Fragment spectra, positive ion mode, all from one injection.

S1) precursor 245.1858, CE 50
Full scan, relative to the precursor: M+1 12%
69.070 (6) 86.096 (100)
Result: [M+H]+ of C12H24N2O3; a weak lead is H-Leu-Ile-OH, CCC(C)C(NC(=O)C(N)CC(C)C)C(=O)O or something close to it. Estimated probability 0.52. Observed at 1.6 min.
Possible structures for C12H24N2O3 [M+H]+ (probability): Isoleucylisoleucine, CCC(C)C(N)C(=O)NC(C(=O)O)C(C)CC 6%; Leucylleucine, CC(C)CC(N)C(=O)NC(CC(C)C)C(=O)O 5%; H-Leu-Ile-OH, CCC(C)C(NC(=O)C(N)CC(C)C)C(=O)O 5%; H-Ile-Leu-OH, CCC(C)C(N)C(=O)NC(CC(C)C)C(=O)O 4%; something else 80%
Peaks: m/z 86.096 C5H12N+; m/z 69.070 C5H9+

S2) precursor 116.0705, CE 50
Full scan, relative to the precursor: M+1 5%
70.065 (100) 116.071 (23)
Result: Ion C5H10NO2+, likely [M+H]+ of C5H9NO2; structure open. A better scan would help confirm this. Estimated probability 0.78. Observed at 1.6 min.
Possible structures for C5H9NO2 [M+H]+ (probability): Proline, O=C(O)C1CCCN1 33%; something else 67%
Peaks: m/z 116.071 precursor; m/z 70.065 C4H8N+ (loss of CH2O2)

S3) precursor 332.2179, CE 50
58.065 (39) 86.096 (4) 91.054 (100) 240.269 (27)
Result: Ion C15H30N3O5+, likely [M+H]+ of C15H29N3O5; structure open. A better scan would help confirm this. Estimated probability 0.92. The spectrum may be mixed. Observed at 1.6 min.
Possible structures for C15H29N3O5 [M+H]+ (probability): Ile-Thr-Val, CCC(C)C(N)C(=O)NC(C(=O)NC(C(=O)O)C(C)C)C(C)O 45%; Leu-Thr-Val, CC(C)CC(N)C(=O)NC(C(=O)NC(C(=O)O)C(C)C)C(C)O 7%; something else 48%
Peaks: m/z 91.054 C7H7+; m/z 86.096 C5H12N+; m/z 58.065 C3H8N+

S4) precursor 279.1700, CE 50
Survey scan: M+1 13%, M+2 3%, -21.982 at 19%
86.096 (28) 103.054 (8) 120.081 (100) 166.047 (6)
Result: [M+H]+ of C15H22N2O3; a weak lead is H-Phe-Leu-OH, CC(C)CC(NC(=O)C(N)Cc1ccccc1)C(=O)O or something close to it. Estimated probability 0.54. Observed at 1.6 min.
Peaks: m/z 120.081 C8H10N+; m/z 103.054 C8H7+; m/z 86.096 C5H12N+

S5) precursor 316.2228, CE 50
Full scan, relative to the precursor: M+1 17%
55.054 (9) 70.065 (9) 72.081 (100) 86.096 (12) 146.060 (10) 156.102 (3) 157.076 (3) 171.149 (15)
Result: Likely CC(C)C(N)C(=O)NC(C(=O)NC(C(=O)O)C(C)C)C(C)C or a close isomer (C15H29N3O4, [M+H]+). Estimated probability 0.73. Observed at 1.7 min.
Possible structures for C15H29N3O4 [M+H]+ (probability): CC(C)C(N)C(=O)NC(C(=O)NC(C(=O)O)C(C)C)C(C)C 73%; something else 27%
Peaks: m/z 171.149 C9H19N2O+; m/z 146.060 C9H8NO+; m/z 86.096 C5H12N+; m/z 72.081 C4H10N+; m/z 70.065 C4H8N+; m/z 55.054 C4H7+

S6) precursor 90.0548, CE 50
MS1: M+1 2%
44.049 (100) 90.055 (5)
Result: [M+H]+ of C3H7NO2; best candidate, uncertain: Alanine, CC(N)C(=O)O. Estimated probability 0.51. Observed at 1.7 min.
Possible structures for C3H7NO2 [M+H]+ (probability): Alanine, CC(N)C(=O)O 51%; Sarcosine, CNCC(=O)O 13%; something else 36%
Peaks: m/z 90.055 precursor; m/z 44.049 C2H6N+ (loss of CH2O2)

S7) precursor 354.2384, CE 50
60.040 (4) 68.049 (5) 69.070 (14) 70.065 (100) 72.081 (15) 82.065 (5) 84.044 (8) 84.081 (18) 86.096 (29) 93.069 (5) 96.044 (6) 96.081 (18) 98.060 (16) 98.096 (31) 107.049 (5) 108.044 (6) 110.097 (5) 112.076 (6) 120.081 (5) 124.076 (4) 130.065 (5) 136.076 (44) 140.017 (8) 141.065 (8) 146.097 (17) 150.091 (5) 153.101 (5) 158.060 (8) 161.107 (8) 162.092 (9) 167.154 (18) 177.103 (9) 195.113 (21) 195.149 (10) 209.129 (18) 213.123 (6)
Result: Tentative composition C18H32N3O4+. Estimated probability 0.65. The spectrum may be mixed. Observed at 1.7 min.
Peaks: m/z 213.123 C10H17N2O3+; m/z 209.129 C11H17N2O2+; m/z 195.149 C11H19N2O+; m/z 195.113 C10H15N2O2+; m/z 177.103 C10H13N2O+; m/z 167.154 C10H19N2+; m/z 162.092 C10H12NO+; m/z 161.107 C10H13N2+; m/z 158.060 C10H8NO+; m/z 150.091 C9H12NO+; m/z 146.097 C10H12N+; m/z 141.065 C6H9N2O2+; m/z 136.076 C8H10NO+; m/z 130.065 C9H8N+; m/z 124.076 C7H10NO+; m/z 120.081 C8H10N+; m/z 112.076 C6H10NO+; m/z 110.097 C7H12N+; m/z 108.044 C6H6NO+; m/z 107.049 C7H7O+; m/z 98.096 C6H12N+; m/z 98.060 C5H8NO+; m/z 96.081 C6H10N+; m/z 96.044 C5H6NO+; m/z 93.069 C7H9+; m/z 86.096 C5H12N+; m/z 84.081 C5H10N+; m/z 84.044 C4H6NO+; m/z 82.065 C5H8N+; m/z 72.081 C4H10N+; m/z 70.065 C4H8N+; m/z 69.070 C5H9+; m/z 68.049 C4H6N+

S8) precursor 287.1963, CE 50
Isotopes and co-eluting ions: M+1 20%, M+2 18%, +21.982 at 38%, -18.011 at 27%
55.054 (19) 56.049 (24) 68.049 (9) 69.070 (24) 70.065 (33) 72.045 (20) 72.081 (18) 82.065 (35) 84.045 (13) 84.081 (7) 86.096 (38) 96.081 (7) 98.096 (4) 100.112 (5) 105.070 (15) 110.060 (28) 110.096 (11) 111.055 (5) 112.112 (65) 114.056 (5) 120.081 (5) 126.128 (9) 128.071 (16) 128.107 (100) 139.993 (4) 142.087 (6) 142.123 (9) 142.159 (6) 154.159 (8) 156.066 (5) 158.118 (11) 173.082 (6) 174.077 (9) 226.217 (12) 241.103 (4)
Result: Tentative composition C14H27N2O4+. Estimated probability 0.84. Observed at 1.7 min.
Peaks: m/z 174.077 C7H12NO4+; m/z 158.118 C8H16NO2+; m/z 156.066 C7H10NO3+; m/z 154.159 C10H20N+; m/z 142.159 C9H20N+; m/z 142.123 C8H16NO+; m/z 142.087 C7H12NO2+; m/z 128.107 C7H14NO+; m/z 128.071 C6H10NO2+; m/z 126.128 C8H16N+; m/z 120.081 C8H10N+; m/z 114.056 C5H8NO2+; m/z 112.112 C7H14N+; m/z 111.055 C5H7N2O+; m/z 110.096 C7H12N+; m/z 110.060 C6H8NO+; m/z 105.070 C8H9+; m/z 100.112 C6H14N+; m/z 98.096 C6H12N+; m/z 96.081 C6H10N+; m/z 86.096 C5H12N+; m/z 84.081 C5H10N+; m/z 84.045 C4H6NO+; m/z 82.065 C5H8N+; m/z 72.081 C4H10N+; m/z 72.045 C3H6NO+; m/z 70.065 C4H8N+; m/z 69.070 C5H9+; m/z 68.049 C4H6N+; m/z 56.049 C3H6N+; m/z 55.054 C4H7+

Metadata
Organism: Escherichia coli
Mass spectrometer: Thermo Orbitrap Exploris 240
Time: 2 h
Strain: clinical isolate
Material: culture supernatant
Dose: 4x MIC
Data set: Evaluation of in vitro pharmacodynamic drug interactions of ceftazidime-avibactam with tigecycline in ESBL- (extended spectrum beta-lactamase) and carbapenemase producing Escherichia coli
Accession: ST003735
